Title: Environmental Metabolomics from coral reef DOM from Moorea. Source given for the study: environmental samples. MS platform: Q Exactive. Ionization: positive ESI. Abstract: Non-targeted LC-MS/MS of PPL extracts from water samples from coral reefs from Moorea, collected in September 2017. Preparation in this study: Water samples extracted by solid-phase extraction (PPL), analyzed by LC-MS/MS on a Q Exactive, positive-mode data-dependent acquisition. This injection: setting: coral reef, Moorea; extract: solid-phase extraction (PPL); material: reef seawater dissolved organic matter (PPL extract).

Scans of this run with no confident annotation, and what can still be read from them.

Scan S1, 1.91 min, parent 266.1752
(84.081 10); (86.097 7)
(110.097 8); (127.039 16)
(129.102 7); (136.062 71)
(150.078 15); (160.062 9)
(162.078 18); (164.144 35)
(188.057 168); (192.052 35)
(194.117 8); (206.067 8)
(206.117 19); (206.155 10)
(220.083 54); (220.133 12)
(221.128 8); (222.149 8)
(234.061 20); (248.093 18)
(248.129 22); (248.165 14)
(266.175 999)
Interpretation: Best ion formula, uncertain: C15H24NO3+. A better scan would help confirm this.

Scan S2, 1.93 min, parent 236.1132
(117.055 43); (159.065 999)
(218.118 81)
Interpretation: Fragments: 159.065 C7H11O4+, 117.055 C5H9O3+. Likely triacetin, CC(=O)OCC(COC(C)=O)OC(C)=O (C9H14O6, [M+NH4]+). (p = 0.80).
Ranked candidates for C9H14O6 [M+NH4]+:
- triacetin, CC(=O)OCC(COC(C)=O)OC(C)=O (0.80)
- 1,1-diacetyloxypropan-2-yl acetate, CC(=O)OC(C)C(OC(C)=O)OC(C)=O (0.04)
- not listed (0.16)

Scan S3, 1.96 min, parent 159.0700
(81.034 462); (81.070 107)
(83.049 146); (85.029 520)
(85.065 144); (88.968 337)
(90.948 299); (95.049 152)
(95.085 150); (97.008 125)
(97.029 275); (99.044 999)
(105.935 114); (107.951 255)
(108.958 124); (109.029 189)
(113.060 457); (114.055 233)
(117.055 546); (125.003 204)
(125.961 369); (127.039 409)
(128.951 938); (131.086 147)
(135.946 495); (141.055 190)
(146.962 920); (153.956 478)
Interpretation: Reads as inorganic or metal-containing ion. A better scan would help confirm this. (p = 0.78)

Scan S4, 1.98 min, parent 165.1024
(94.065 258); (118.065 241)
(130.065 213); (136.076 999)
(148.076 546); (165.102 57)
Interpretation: Losses from the precursor: NH3 to 148.076, H2O + NH3 to 130.065. Main product ions: 148.076 C9H10NO+, 136.076 C8H10NO+, 130.065 C9H8N+, 118.065 C8H8N+, 94.065 C6H8N+. Likely Kynuramine, NCCC(=O)c1ccccc1N (C9H12N2O, [M+H]+). Likely class: Organooxygen compounds. (p = 0.80).
Ranked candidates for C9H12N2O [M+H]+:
- Kynuramine, NCCC(=O)c1ccccc1N (0.80)
- not listed (0.20)

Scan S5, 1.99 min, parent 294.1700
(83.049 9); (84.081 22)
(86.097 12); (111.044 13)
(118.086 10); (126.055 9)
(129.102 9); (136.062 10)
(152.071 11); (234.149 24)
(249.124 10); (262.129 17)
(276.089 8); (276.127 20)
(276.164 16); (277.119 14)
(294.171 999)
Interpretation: Losses from the precursor: C2H4O2 to 234.149. Main product ions: 234.149 C14H20NO2+, 111.044 C6H7O2+, 86.097 C5H12N+, 84.081 C5H10N+. Best ion formula, uncertain: C16H24NO4+. (p = 0.64)

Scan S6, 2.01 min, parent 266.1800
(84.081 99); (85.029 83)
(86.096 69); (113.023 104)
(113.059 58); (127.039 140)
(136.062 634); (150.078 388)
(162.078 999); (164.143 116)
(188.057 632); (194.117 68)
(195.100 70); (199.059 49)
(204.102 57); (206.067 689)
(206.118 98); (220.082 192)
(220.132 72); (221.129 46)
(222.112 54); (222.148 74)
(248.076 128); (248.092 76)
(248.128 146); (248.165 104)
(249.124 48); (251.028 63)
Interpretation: Small ions: 86.096 C5H12N+.

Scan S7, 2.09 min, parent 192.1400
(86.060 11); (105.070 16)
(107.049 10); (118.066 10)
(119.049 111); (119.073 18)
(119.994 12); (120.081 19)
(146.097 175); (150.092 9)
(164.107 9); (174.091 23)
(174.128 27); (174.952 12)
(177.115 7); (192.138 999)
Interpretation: Fragment formulas: 174.128 C12H16N+, 146.097 C10H12N+, 120.081 C8H10N+, 119.049 C8H7O+. Ion C12H18NO+, likely [M+H]+ of C12H17NO; structure open. (p = 0.88).
Ranked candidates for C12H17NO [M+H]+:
- DEET, CCN(CC)C(=O)c1cccc(C)c1 (0.23)
- not listed (0.77)

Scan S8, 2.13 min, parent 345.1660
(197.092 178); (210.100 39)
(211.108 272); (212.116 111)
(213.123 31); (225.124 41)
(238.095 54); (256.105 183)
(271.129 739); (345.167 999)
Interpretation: Fragments: 271.129 C12H19N2O5+, 211.108 C10H15N2O3+, 197.092 C9H13N2O3+. Ion C15H25N2O7+, likely [M+H]+ of C15H24N2O7; structure open. Likely class: Carboxylic acids and derivatives. (p = 0.88)
